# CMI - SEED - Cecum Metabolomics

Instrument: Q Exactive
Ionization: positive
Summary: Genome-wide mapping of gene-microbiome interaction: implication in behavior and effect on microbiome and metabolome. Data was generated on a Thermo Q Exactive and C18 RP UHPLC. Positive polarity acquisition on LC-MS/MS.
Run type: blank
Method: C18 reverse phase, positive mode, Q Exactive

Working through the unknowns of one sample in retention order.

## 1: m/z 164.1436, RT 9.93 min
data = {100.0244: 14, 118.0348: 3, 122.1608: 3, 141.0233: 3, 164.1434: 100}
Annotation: Tentative composition C11H18N+.

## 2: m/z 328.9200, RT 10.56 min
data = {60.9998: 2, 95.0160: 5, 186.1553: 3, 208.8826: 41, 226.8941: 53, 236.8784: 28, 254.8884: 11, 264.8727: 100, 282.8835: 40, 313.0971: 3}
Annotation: Reads as inorganic or metal-containing ion. Confidence 0.80.

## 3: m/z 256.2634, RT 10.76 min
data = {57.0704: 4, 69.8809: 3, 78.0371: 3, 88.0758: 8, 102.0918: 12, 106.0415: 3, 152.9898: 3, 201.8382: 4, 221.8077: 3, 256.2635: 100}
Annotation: Ion C16H34NO+, likely [M+H]+ of C16H33NO; structure open. Confidence 0.79.
Structure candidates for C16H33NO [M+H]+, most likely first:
4-Dodecylmorpholine, CCCCCCCCCCCCN1CCOCC1 (0.27)
Palmitamide, CCCCCCCCCCCCCCCC(N)=O (0.15)
something else (0.58)
Assigned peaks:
57.0704 C4H9+
88.0758 C4H10NO+
102.0918 C5H12NO+
256.2635 C16H34NO+ (precursor)

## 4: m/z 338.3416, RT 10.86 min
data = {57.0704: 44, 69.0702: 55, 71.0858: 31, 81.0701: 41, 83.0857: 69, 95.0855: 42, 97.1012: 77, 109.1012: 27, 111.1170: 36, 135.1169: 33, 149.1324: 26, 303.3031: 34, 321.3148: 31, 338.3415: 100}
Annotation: Ion C22H44NO+, likely [M+H]+ of C22H43NO; structure open. Likely class: Fatty Acyls. Confidence 0.95.
Assigned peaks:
57.0704 C4H9+
69.0702 C5H9+
71.0858 C5H11+
81.0701 C6H9+
83.0857 C6H11+
95.0855 C7H11+
97.1012 C7H13+
109.1012 C8H13+
111.1170 C8H15+
135.1169 C10H15+
149.1324 C11H17+
321.3148 C22H41O+ (NH3 lost)
338.3415 C22H44NO+ (precursor)

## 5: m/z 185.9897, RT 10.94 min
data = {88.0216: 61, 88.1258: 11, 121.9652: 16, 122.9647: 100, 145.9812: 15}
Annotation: Reads as inorganic or metal-containing ion. Confidence 0.80.

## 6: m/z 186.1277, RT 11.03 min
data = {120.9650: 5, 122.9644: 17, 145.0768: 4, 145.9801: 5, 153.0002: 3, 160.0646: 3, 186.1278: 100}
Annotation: Tentative composition C13H16N+.
